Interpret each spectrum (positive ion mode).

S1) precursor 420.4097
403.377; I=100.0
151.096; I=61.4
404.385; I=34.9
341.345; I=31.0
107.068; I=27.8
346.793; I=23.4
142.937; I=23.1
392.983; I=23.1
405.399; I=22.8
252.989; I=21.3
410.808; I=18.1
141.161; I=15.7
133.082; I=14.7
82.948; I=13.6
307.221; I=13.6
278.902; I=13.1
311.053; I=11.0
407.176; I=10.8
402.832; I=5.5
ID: Tentative composition C24H54NO4+. This scan alone may not settle the call. Much of the strong signal is not assigned to this ion. Retention 8.6 min.

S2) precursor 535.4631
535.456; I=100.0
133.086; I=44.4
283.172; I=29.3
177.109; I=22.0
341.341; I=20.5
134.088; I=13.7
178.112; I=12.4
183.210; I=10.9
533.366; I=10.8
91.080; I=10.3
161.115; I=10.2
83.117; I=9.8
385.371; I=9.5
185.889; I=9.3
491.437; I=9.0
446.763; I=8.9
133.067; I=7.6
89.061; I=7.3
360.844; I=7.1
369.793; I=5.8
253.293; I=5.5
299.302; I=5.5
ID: No formula scored well. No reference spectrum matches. Retention 8.5 min.

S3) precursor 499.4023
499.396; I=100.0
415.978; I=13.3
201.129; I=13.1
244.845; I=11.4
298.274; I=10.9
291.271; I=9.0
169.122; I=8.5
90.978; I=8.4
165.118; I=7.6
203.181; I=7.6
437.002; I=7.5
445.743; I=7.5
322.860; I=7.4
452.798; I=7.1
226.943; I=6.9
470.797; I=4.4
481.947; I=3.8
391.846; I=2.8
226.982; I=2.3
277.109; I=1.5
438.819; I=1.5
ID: Tentative composition C27H56NaO6+. This ion alone may not settle the call. Retention 8.2 min.

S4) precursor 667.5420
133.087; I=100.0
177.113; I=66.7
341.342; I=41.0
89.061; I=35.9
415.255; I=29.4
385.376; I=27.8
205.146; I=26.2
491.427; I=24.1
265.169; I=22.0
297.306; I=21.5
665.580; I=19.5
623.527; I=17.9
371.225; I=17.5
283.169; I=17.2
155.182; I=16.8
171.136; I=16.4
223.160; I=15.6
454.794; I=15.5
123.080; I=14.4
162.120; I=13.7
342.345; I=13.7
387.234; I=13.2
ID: No formula scored well. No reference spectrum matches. Retention 8.5 min.

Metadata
Source: Homo sapiens
Instrument: maXis
Method: C18 reverse phase, ESI positive, maXis
Clinical group: healthy
Material: facial skin swab
Extract: ethanol-water 1:1
Title: Shiseido skin samples
Tags: skin, beauty products
